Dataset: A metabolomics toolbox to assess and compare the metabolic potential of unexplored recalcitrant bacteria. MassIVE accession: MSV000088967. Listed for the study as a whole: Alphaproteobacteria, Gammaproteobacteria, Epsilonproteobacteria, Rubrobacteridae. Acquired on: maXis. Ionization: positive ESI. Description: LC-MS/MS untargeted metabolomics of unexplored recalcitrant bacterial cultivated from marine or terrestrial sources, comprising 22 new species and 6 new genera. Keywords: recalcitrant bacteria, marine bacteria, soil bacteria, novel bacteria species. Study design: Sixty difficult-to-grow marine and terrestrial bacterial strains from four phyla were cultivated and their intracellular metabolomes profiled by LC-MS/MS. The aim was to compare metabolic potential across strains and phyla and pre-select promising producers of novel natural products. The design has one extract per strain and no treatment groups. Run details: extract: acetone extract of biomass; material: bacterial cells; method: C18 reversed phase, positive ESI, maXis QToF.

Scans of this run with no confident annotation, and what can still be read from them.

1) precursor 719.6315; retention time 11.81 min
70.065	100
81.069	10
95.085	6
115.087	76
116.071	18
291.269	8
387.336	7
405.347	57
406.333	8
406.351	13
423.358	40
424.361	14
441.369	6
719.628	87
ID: Likely formula C44H82N2O5 ([M+H]+, ion C44H83N2O5+). Likely class: Carboxylic acids and derivatives. Estimated probability 0.96.
Annotated peaks: 70.065 = C4H8N+ | 81.069 = C6H9+ | 95.085 = C7H11+ | 115.087 = C5H11N2O+ | 116.071 = C5H10NO2+ | 291.269 = C20H35O+ | 387.336 = C25H43N2O+ | 405.347 = C25H45N2O2+ | 406.333 = C25H44NO3+ | 423.358 = C25H47N2O3+ | 441.369 = C25H49N2O4+ | 719.628 = precursor
Ranked candidates for C44H82N2O5 [M+H]+: CCCCCCCCC=CC(CCCCCCCCC(=O)NC(CCCN)C(=O)O)OC(=O)CCCCCCCC=CCCCCCCCCC, p=13% | CCCCCCCCC=CCCCCCCCC(CC(=O)NC(CCCN)C(=O)O)OC(=O)CCCCCCCC=CCCCCCCCCC (in silico), p=6% | none of these, p=81%

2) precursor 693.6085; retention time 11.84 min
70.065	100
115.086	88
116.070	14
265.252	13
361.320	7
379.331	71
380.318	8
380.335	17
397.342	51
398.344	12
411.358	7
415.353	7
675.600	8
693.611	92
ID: Small ions: 116.070 C5H10NO2+, 115.086 C5H11N2O+, 70.065 C4H8N+. Possible markers: 70.065 (proline immonium).

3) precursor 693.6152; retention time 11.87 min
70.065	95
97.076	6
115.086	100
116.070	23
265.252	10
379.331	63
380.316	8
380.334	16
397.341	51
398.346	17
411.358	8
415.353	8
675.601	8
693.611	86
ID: Likely formula C42H80N2O5 ([M+H]+, ion C42H81N2O5+). Likely class: Carboxylic acids and derivatives. Estimated probability 0.95.
Annotated peaks: 70.065 = C4H8N+ | 97.076 = C5H9N2+ | 115.086 = C5H11N2O+ | 116.070 = C5H10NO2+ | 265.252 = C18H33O+ | 379.331 = C23H43N2O2+ | 380.316 = C23H42NO3+ | 397.341 = C23H45N2O3+ | 411.358 = C24H47N2O3+ | 415.353 = C23H47N2O4+ | 675.601 = C42H79N2O4+ (H2O lost) | 693.611 = precursor
Ranked candidates for C42H80N2O5 [M+H]+: CCCCCCCCCCCCCCCC(CC(=O)NC(CCCN)C(=O)O)OC(=O)CCCCCCCCCC1CC1CCCCCC, p=24% | CCCCCCCCCC=CCCCCCCCC(=O)OC(CCCCCCCCC)CCCCCCCC(=O)NC(CCCN)C(=O)O, p=3% | CCCCCCCCC=CCCCCCCCCC(=O)OC(CCCCCCCCCCCCCCC)CC(=O)NC(CCCN)C(=O)O (in silico), p=3% | none of these, p=70%

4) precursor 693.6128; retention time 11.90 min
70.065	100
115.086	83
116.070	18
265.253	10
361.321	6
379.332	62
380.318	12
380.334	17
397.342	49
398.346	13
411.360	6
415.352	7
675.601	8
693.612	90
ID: Likely formula C42H80N2O5 ([M+H]+, ion C42H81N2O5+). Estimated probability 0.95.
Annotated peaks: 70.065 = C4H8N+ | 115.086 = C5H11N2O+ | 116.070 = C5H10NO2+ | 265.253 = C18H33O+ | 361.321 = C23H41N2O+ | 379.332 = C23H43N2O2+ | 397.342 = C23H45N2O3+ | 411.360 = C24H47N2O3+ | 415.352 = C23H47N2O4+ | 675.601 = C42H79N2O4+ (H2O lost) | 693.612 = precursor
Ranked candidates for C42H80N2O5 [M+H]+: CCCCCCCCCCCCCCCC(CC(=O)NC(CCCN)C(=O)O)OC(=O)CCCCCCCCCC1CC1CCCCCC, p=24% | CCCCCCCCCC=CCCCCCCCC(=O)OC(CCCCCCCCC)CCCCCCCC(=O)NC(CCCN)C(=O)O, p=3% | CCCCCCCCC=CCCCCCCCCC(=O)OC(CCCCCCCCCCCCCCC)CC(=O)NC(CCCN)C(=O)O (in silico), p=3% | none of these, p=70%

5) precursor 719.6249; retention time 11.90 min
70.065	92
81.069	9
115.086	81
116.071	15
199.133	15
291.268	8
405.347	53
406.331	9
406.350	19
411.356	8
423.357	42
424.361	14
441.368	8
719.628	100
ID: Likely formula C44H82N2O5 ([M+H]+, ion C44H83N2O5+). Likely class: Carboxylic acids and derivatives. Estimated probability 0.96.
Annotated peaks: 70.065 = C4H8N+ | 81.069 = C6H9+ | 115.086 = C5H11N2O+ | 116.071 = C5H10NO2+ | 199.133 = C11H19O3+ | 291.268 = C20H35O+ | 405.347 = C25H45N2O2+ | 406.331 = C25H44NO3+ | 411.356 = C24H47N2O3+ | 423.357 = C25H47N2O3+ | 441.368 = C25H49N2O4+ | 719.628 = precursor
Ranked candidates for C44H82N2O5 [M+H]+: CCCCCCCCC=CC(CCCCCCCCC(=O)NC(CCCN)C(=O)O)OC(=O)CCCCCCCC=CCCCCCCCCC, p=13% | CCCCCCCCC=CCCCCCCCC(CC(=O)NC(CCCN)C(=O)O)OC(=O)CCCCCCCC=CCCCCCCCCC (in silico), p=6% | none of these, p=81%

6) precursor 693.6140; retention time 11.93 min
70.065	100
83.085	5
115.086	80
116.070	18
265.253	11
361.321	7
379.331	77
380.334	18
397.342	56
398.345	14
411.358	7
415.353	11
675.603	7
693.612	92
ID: Likely formula C42H80N2O5 ([M+H]+, ion C42H81N2O5+). Likely class: Carboxylic acids and derivatives. Estimated probability 0.97.
Annotated peaks: 70.065 = C4H8N+ | 83.085 = C6H11+ | 115.086 = C5H11N2O+ | 116.070 = C5H10NO2+ | 265.253 = C18H33O+ | 361.321 = C23H41N2O+ | 379.331 = C23H43N2O2+ | 397.342 = C23H45N2O3+ | 411.358 = C24H47N2O3+ | 415.353 = C23H47N2O4+ | 675.603 = C42H79N2O4+ (H2O lost) | 693.612 = precursor
Ranked candidates for C42H80N2O5 [M+H]+: CCCCCCCCCCCCCCCC(CC(=O)NC(CCCN)C(=O)O)OC(=O)CCCCCCCCCC1CC1CCCCCC, p=30% | CCCCCCCCCC=CCCCCCCCC(=O)OC(CCCCCCCCC)CCCCCCCC(=O)NC(CCCN)C(=O)O, p=6% | CCCCCCCCC=CCCCCCCCCC(=O)OC(CCCCCCCCCCCCCCC)CC(=O)NC(CCCN)C(=O)O (in silico), p=3% | none of these, p=61%

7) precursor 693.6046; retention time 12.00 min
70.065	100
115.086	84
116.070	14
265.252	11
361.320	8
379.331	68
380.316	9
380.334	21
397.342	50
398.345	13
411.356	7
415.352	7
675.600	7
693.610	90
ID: Small ions: 116.070 C5H10NO2+, 115.086 C5H11N2O+, 70.065 C4H8N+. Possible markers: 70.065 (proline immonium).

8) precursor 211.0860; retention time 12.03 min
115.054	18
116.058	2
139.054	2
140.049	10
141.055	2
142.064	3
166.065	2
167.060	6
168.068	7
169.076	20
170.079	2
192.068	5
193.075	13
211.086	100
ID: Tentatively 1-acetyl beta carboline, CC(=O)c1nccc2c1[nH]c1ccccc12 or a related isomer (C13H10N2O, [M+H]+). Estimated probability 0.58.
Annotated peaks: 115.054 = C9H7+ (C4H4N2O lost) | 139.054 = C11H7+ (C2H4N2O lost) | 140.049 = C10H6N+ (C3H5NO lost) | 142.064 = C10H8N+ (C3H3NO lost) | 166.065 = C12H8N+ (CH3NO lost) | 167.060 = C11H7N2+ (C2H4O lost) | 168.068 = C11H8N2+• | 169.076 = C11H9N2+ (C2H2O lost) | 192.068 = C13H8N2+• | 193.075 = C13H9N2+ (H2O lost) | 211.086 = precursor
Ranked candidates for C13H10N2O [M+H]+: 1-acetyl beta carboline, CC(=O)c1nccc2c1[nH]c1ccccc12, p=48% | 1-(1H-perimidin-2-yl)ethanone, CC(=O)C1=Nc2cccc3cccc(c23)N1, p=6% | 1-(9H-pyrido[3,4-b]indol-4-yl)ethanone, CC(=O)c1cncc2[nH]c3ccccc3c12, p=3% | none of these, p=43%

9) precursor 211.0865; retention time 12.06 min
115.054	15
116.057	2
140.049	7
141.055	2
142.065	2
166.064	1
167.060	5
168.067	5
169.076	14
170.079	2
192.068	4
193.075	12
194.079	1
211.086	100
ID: Tentatively 1-acetyl beta carboline, CC(=O)c1nccc2c1[nH]c1ccccc12 or a related isomer (C13H10N2O, [M+H]+). Estimated probability 0.58.
Annotated peaks: 115.054 = C9H7+ (C4H4N2O lost) | 140.049 = C10H6N+ (C3H5NO lost) | 142.065 = C10H8N+ (C3H3NO lost) | 167.060 = C11H7N2+ (C2H4O lost) | 168.067 = C11H8N2+• | 169.076 = C11H9N2+ (C2H2O lost) | 192.068 = C13H8N2+• | 193.075 = C13H9N2+ (H2O lost) | 211.086 = precursor
Ranked candidates for C13H10N2O [M+H]+: 1-acetyl beta carboline, CC(=O)c1nccc2c1[nH]c1ccccc12, p=48% | 1-(1H-perimidin-2-yl)ethanone, CC(=O)C1=Nc2cccc3cccc(c23)N1, p=6% | 1-(9H-pyrido[3,4-b]indol-4-yl)ethanone, CC(=O)c1cncc2[nH]c3ccccc3c12, p=3% | none of these, p=43%

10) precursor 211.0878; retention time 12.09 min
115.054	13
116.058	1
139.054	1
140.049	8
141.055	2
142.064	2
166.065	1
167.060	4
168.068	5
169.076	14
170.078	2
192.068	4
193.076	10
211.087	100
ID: Tentatively 1-acetyl beta carboline, CC(=O)c1nccc2c1[nH]c1ccccc12 or a related isomer (C13H10N2O, [M+H]+). Estimated probability 0.58.
Annotated peaks: 115.054 = C9H7+ (C4H4N2O lost) | 139.054 = C11H7+ (C2H4N2O lost) | 140.049 = C10H6N+ (C3H5NO lost) | 142.064 = C10H8N+ (C3H3NO lost) | 166.065 = C12H8N+ (CH3NO lost) | 167.060 = C11H7N2+ (C2H4O lost) | 168.068 = C11H8N2+• | 169.076 = C11H9N2+ (C2H2O lost) | 192.068 = C13H8N2+• | 193.076 = C13H9N2+ (H2O lost) | 211.087 = precursor
Ranked candidates for C13H10N2O [M+H]+: 1-acetyl beta carboline, CC(=O)c1nccc2c1[nH]c1ccccc12, p=48% | 1-(1H-perimidin-2-yl)ethanone, CC(=O)C1=Nc2cccc3cccc(c23)N1, p=6% | 1-(9H-pyrido[3,4-b]indol-4-yl)ethanone, CC(=O)c1cncc2[nH]c3ccccc3c12, p=3% | none of these, p=43%

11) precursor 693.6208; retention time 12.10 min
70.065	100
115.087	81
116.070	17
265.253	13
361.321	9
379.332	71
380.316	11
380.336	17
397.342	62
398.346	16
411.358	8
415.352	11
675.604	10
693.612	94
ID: Small ions: 116.070 C5H10NO2+, 115.087 C5H11N2O+, 70.065 C4H8N+. Possible markers: 70.065 (proline immonium).

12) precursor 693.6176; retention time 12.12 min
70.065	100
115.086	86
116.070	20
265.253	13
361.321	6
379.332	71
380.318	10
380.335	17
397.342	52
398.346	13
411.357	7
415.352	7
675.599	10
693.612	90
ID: Likely formula C42H80N2O5 ([M+H]+, ion C42H81N2O5+). Likely class: Carboxylic acids and derivatives. Estimated probability 0.97.
Annotated peaks: 70.065 = C4H8N+ | 115.086 = C5H11N2O+ | 116.070 = C5H10NO2+ | 265.253 = C18H33O+ | 361.321 = C23H41N2O+ | 379.332 = C23H43N2O2+ | 380.318 = C23H42NO3+ | 397.342 = C23H45N2O3+ | 411.357 = C24H47N2O3+ | 415.352 = C23H47N2O4+ | 675.599 = C42H79N2O4+ (H2O lost) | 693.612 = precursor
Ranked candidates for C42H80N2O5 [M+H]+: CCCCCCCCCCCCCCCC(CC(=O)NC(CCCN)C(=O)O)OC(=O)CCCCCCCCCC1CC1CCCCCC, p=30% | CCCCCCCCCC=CCCCCCCCC(=O)OC(CCCCCCCCC)CCCCCCCC(=O)NC(CCCN)C(=O)O, p=6% | CCCCCCCCC=CCCCCCCCCC(=O)OC(CCCCCCCCCCCCCCC)CC(=O)NC(CCCN)C(=O)O (in silico), p=3% | none of these, p=61%

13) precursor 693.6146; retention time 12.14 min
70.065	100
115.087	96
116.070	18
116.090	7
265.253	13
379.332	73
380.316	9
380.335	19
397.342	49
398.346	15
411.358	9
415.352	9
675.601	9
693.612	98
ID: Likely formula C42H80N2O5 ([M+H]+, ion C42H81N2O5+). Likely class: Carboxylic acids and derivatives. Estimated probability 0.97.
Annotated peaks: 70.065 = C4H8N+ | 115.087 = C5H11N2O+ | 116.070 = C5H10NO2+ | 265.253 = C18H33O+ | 379.332 = C23H43N2O2+ | 380.316 = C23H42NO3+ | 397.342 = C23H45N2O3+ | 411.358 = C24H47N2O3+ | 415.352 = C23H47N2O4+ | 675.601 = C42H79N2O4+ (H2O lost) | 693.612 = precursor
Ranked candidates for C42H80N2O5 [M+H]+: CCCCCCCCCCCCCCCC(CC(=O)NC(CCCN)C(=O)O)OC(=O)CCCCCCCCCC1CC1CCCCCC, p=30% | CCCCCCCCCC=CCCCCCCCC(=O)OC(CCCCCCCCC)CCCCCCCC(=O)NC(CCCN)C(=O)O, p=6% | CCCCCCCCC=CCCCCCCCCC(=O)OC(CCCCCCCCCCCCCCC)CC(=O)NC(CCCN)C(=O)O (in silico), p=3% | none of these, p=61%

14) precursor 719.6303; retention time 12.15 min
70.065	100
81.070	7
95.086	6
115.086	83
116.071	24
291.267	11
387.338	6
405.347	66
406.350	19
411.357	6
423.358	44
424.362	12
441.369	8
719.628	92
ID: Likely formula C44H82N2O5 ([M+H]+, ion C44H83N2O5+). Estimated probability 0.96.
Annotated peaks: 70.065 = C4H8N+ | 81.070 = C6H9+ | 95.086 = C7H11+ | 115.086 = C5H11N2O+ | 116.071 = C5H10NO2+ | 291.267 = C20H35O+ | 387.338 = C25H43N2O+ | 405.347 = C25H45N2O2+ | 411.357 = C24H47N2O3+ | 423.358 = C25H47N2O3+ | 441.369 = C25H49N2O4+ | 719.628 = precursor
Ranked candidates for C44H82N2O5 [M+H]+: CCCCCCCCC=CC(CCCCCCCCC(=O)NC(CCCN)C(=O)O)OC(=O)CCCCCCCC=CCCCCCCCCC, p=13% | CCCCCCCCC=CCCCCCCCC(CC(=O)NC(CCCN)C(=O)O)OC(=O)CCCCCCCC=CCCCCCCCCC (in silico), p=6% | none of these, p=81%

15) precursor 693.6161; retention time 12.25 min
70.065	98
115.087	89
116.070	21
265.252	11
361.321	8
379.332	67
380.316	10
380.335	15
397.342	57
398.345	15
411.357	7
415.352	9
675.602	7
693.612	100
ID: Likely formula C42H80N2O5 ([M+H]+, ion C42H81N2O5+). Likely class: Carboxylic acids and derivatives. Estimated probability 0.97.
Annotated peaks: 70.065 = C4H8N+ | 115.087 = C5H11N2O+ | 116.070 = C5H10NO2+ | 265.252 = C18H33O+ | 361.321 = C23H41N2O+ | 379.332 = C23H43N2O2+ | 380.316 = C23H42NO3+ | 397.342 = C23H45N2O3+ | 411.357 = C24H47N2O3+ | 415.352 = C23H47N2O4+ | 675.602 = C42H79N2O4+ (H2O lost) | 693.612 = precursor
Ranked candidates for C42H80N2O5 [M+H]+: CCCCCCCCCCCCCCCC(CC(=O)NC(CCCN)C(=O)O)OC(=O)CCCCCCCCCC1CC1CCCCCC, p=30% | CCCCCCCCCC=CCCCCCCCC(=O)OC(CCCCCCCCC)CCCCCCCC(=O)NC(CCCN)C(=O)O, p=6% | CCCCCCCCC=CCCCCCCCCC(=O)OC(CCCCCCCCCCCCCCC)CC(=O)NC(CCCN)C(=O)O (in silico), p=3% | none of these, p=61%

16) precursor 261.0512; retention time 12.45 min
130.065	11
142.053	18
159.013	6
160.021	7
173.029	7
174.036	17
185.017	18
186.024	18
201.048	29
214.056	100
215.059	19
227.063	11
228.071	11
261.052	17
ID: Best ion formula, uncertain: C13H13N2S2+. Estimated probability 0.53.
Annotated peaks: 130.065 = C9H8N+ | 142.053 = C9H6N2+• | 160.021 = C9H6NS+ | 174.036 = C10H8NS+ (C3H5NS lost) | 186.024 = C10H6N2S+• | 201.048 = C11H9N2S+ (C2H4S lost) | 214.056 = C12H10N2S+• | 227.063 = C13H11N2S+ (H2S lost) | 228.071 = C13H12N2S+• | 261.052 = precursor

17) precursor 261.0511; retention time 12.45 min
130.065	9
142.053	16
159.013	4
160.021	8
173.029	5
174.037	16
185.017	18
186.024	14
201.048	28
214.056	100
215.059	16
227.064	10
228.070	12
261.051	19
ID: Best ion formula, uncertain: C13H13N2S2+. Estimated probability 0.53.
Annotated peaks: 130.065 = C9H8N+ | 142.053 = C9H6N2+• | 160.021 = C9H6NS+ | 174.037 = C10H8NS+ (C3H5NS lost) | 186.024 = C10H6N2S+• | 201.048 = C11H9N2S+ (C2H4S lost) | 214.056 = C12H10N2S+• | 227.064 = C13H11N2S+ (H2S lost) | 228.070 = C13H12N2S+• | 261.051 = precursor

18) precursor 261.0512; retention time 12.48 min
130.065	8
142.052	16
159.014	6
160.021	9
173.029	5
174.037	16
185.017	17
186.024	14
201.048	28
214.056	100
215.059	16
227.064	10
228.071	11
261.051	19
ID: Best ion formula, uncertain: C13H13N2S2+. Estimated probability 0.53.
Annotated peaks: 130.065 = C9H8N+ | 142.052 = C9H6N2+• | 160.021 = C9H6NS+ | 174.037 = C10H8NS+ (C3H5NS lost) | 186.024 = C10H6N2S+• | 201.048 = C11H9N2S+ (C2H4S lost) | 214.056 = C12H10N2S+• | 227.064 = C13H11N2S+ (H2S lost) | 228.071 = C13H12N2S+• | 261.051 = precursor

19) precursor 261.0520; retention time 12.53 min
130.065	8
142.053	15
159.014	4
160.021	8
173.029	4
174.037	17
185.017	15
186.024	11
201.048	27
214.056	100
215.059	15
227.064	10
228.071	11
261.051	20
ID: Best ion formula, uncertain: C13H13N2S2+. Estimated probability 0.53.
Annotated peaks: 130.065 = C9H8N+ | 142.053 = C9H6N2+• | 160.021 = C9H6NS+ | 174.037 = C10H8NS+ (C3H5NS lost) | 186.024 = C10H6N2S+• | 201.048 = C11H9N2S+ (C2H4S lost) | 214.056 = C12H10N2S+• | 227.064 = C13H11N2S+ (H2S lost) | 228.071 = C13H12N2S+• | 261.051 = precursor

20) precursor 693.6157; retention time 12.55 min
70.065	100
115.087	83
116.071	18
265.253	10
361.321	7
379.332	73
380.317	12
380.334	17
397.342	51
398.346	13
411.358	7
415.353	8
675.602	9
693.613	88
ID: Likely formula C42H80N2O5 ([M+H]+, ion C42H81N2O5+). Likely class: Carboxylic acids and derivatives. Estimated probability 0.97.
Annotated peaks: 70.065 = C4H8N+ | 115.087 = C5H11N2O+ | 116.071 = C5H10NO2+ | 265.253 = C18H33O+ | 361.321 = C23H41N2O+ | 379.332 = C23H43N2O2+ | 380.317 = C23H42NO3+ | 397.342 = C23H45N2O3+ | 411.358 = C24H47N2O3+ | 415.353 = C23H47N2O4+ | 675.602 = C42H79N2O4+ (H2O lost) | 693.613 = precursor
Ranked candidates for C42H80N2O5 [M+H]+: CCCCCCCCCCCCCCCC(CC(=O)NC(CCCN)C(=O)O)OC(=O)CCCCCCCCCC1CC1CCCCCC, p=30% | CCCCCCCCCC=CCCCCCCCC(=O)OC(CCCCCCCCC)CCCCCCCC(=O)NC(CCCN)C(=O)O, p=6% | CCCCCCCCC=CCCCCCCCCC(=O)OC(CCCCCCCCCCCCCCC)CC(=O)NC(CCCN)C(=O)O (in silico), p=3% | none of these, p=61%

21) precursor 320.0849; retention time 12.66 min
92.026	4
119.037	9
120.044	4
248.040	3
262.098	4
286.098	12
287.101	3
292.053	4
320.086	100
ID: Neutral losses: C2H4 to 292.053, H2S to 286.098. Formula candidates: C18H14N3OS+, score 0.80. The first would be C18H13N3OS as [M+H]+. Assuming C18H14N3OS+: fragments: 292.053 C16H10N3OS+, 286.098 C18H12N3O+, 262.098 C16H12N3O+, 120.044 C7H6NO+.

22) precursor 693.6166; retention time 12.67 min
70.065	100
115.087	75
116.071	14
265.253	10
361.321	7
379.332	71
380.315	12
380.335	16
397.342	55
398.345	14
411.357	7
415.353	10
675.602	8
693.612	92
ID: Likely formula C42H80N2O5 ([M+H]+, ion C42H81N2O5+). Likely class: Carboxylic acids and derivatives. Estimated probability 0.96.
Annotated peaks: 70.065 = C4H8N+ | 115.087 = C5H11N2O+ | 116.071 = C5H10NO2+ | 265.253 = C18H33O+ | 361.321 = C23H41N2O+ | 379.332 = C23H43N2O2+ | 380.315 = C23H42NO3+ | 397.342 = C23H45N2O3+ | 411.357 = C24H47N2O3+ | 415.353 = C23H47N2O4+ | 675.602 = C42H79N2O4+ (H2O lost) | 693.612 = precursor
Ranked candidates for C42H80N2O5 [M+H]+: CCCCCCCCCCCCCCCC(CC(=O)NC(CCCN)C(=O)O)OC(=O)CCCCCCCCCC1CC1CCCCCC, p=24% | CCCCCCCCCC=CCCCCCCCC(=O)OC(CCCCCCCCC)CCCCCCCC(=O)NC(CCCN)C(=O)O, p=3% | CCCCCCCCC=CCCCCCCCCC(=O)OC(CCCCCCCCCCCCCCC)CC(=O)NC(CCCN)C(=O)O (in silico), p=3% | none of these, p=70%

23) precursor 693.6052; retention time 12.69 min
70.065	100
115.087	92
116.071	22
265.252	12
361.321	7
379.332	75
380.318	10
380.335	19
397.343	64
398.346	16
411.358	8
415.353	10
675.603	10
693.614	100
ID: Small ions: 116.071 C5H10NO2+, 115.087 C5H11N2O+, 70.065 C4H8N+. Possible markers: 70.065 (proline immonium).

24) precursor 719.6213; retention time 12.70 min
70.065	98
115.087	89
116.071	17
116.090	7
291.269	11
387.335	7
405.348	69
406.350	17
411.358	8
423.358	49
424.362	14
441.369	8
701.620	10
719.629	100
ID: Small ions: 116.071 C5H10NO2+, 115.087 C5H11N2O+, 70.065 C4H8N+. Possible markers: 70.065 (proline immonium).

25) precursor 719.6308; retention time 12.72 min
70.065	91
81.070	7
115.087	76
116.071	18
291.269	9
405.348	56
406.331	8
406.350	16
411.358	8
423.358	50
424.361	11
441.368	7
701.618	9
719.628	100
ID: Likely formula C44H82N2O5 ([M+H]+, ion C44H83N2O5+). Likely class: Carboxylic acids and derivatives. Estimated probability 0.96.
Annotated peaks: 70.065 = C4H8N+ | 81.070 = C6H9+ | 115.087 = C5H11N2O+ | 116.071 = C5H10NO2+ | 291.269 = C20H35O+ | 405.348 = C25H45N2O2+ | 406.331 = C25H44NO3+ | 411.358 = C24H47N2O3+ | 423.358 = C25H47N2O3+ | 441.368 = C25H49N2O4+ | 701.618 = C44H81N2O4+ (H2O lost) | 719.628 = precursor
Ranked candidates for C44H82N2O5 [M+H]+: CCCCCCCCC=CC(CCCCCCCCC(=O)NC(CCCN)C(=O)O)OC(=O)CCCCCCCC=CCCCCCCCCC, p=13% | CCCCCCCCC=CCCCCCCCC(CC(=O)NC(CCCN)C(=O)O)OC(=O)CCCCCCCC=CCCCCCCCCC (in silico), p=6% | none of these, p=81%

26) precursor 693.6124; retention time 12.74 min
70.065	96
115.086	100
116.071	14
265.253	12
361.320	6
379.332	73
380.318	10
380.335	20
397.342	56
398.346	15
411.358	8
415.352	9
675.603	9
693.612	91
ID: Likely formula C42H80N2O5 ([M+H]+, ion C42H81N2O5+). Likely class: Carboxylic acids and derivatives. Estimated probability 0.97.
Annotated peaks: 70.065 = C4H8N+ | 115.086 = C5H11N2O+ | 116.071 = C5H10NO2+ | 265.253 = C18H33O+ | 361.320 = C23H41N2O+ | 379.332 = C23H43N2O2+ | 380.318 = C23H42NO3+ | 397.342 = C23H45N2O3+ | 411.358 = C24H47N2O3+ | 415.352 = C23H47N2O4+ | 675.603 = C42H79N2O4+ (H2O lost) | 693.612 = precursor
Ranked candidates for C42H80N2O5 [M+H]+: CCCCCCCCCCCCCCCC(CC(=O)NC(CCCN)C(=O)O)OC(=O)CCCCCCCCCC1CC1CCCCCC, p=30% | CCCCCCCCCC=CCCCCCCCC(=O)OC(CCCCCCCCC)CCCCCCCC(=O)NC(CCCN)C(=O)O, p=6% | CCCCCCCCC=CCCCCCCCCC(=O)OC(CCCCCCCCCCCCCCC)CC(=O)NC(CCCN)C(=O)O (in silico), p=3% | none of these, p=61%

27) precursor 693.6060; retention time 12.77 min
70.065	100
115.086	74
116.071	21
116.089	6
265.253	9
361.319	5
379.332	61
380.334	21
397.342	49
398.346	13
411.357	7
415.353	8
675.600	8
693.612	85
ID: Small ions: 116.071 C5H10NO2+, 115.086 C5H11N2O+, 70.065 C4H8N+. Possible markers: 70.065 (proline immonium).

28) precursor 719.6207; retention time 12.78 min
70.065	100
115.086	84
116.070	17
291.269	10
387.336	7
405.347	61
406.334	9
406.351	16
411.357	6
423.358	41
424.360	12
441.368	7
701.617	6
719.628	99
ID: Small ions: 116.070 C5H10NO2+, 115.086 C5H11N2O+, 70.065 C4H8N+. Possible markers: 70.065 (proline immonium).

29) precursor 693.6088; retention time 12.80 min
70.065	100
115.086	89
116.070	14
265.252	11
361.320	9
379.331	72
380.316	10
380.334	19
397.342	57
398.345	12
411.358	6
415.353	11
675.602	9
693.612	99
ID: Likely formula C42H80N2O5 ([M+H]+, ion C42H81N2O5+). Likely class: Carboxylic acids and derivatives. A better scan would help confirm this. Estimated probability 0.89.
Annotated peaks: 70.065 = C4H8N+ | 115.086 = C5H11N2O+ | 116.070 = C5H10NO2+ | 265.252 = C18H33O+ | 361.320 = C23H41N2O+ | 379.331 = C23H43N2O2+ | 380.316 = C23H42NO3+ | 397.342 = C23H45N2O3+ | 411.358 = C24H47N2O3+ | 415.353 = C23H47N2O4+ | 675.602 = C42H79N2O4+ (H2O lost) | 693.612 = precursor
Ranked candidates for C42H80N2O5 [M+H]+: CCCCCCCCCCCCCCCC(CC(=O)NC(CCCN)C(=O)O)OC(=O)CCCCCCCCCC1CC1CCCCCC, p=30% | CCCCCCCCCC=CCCCCCCCC(=O)OC(CCCCCCCCC)CCCCCCCC(=O)NC(CCCN)C(=O)O, p=6% | none of these, p=64%
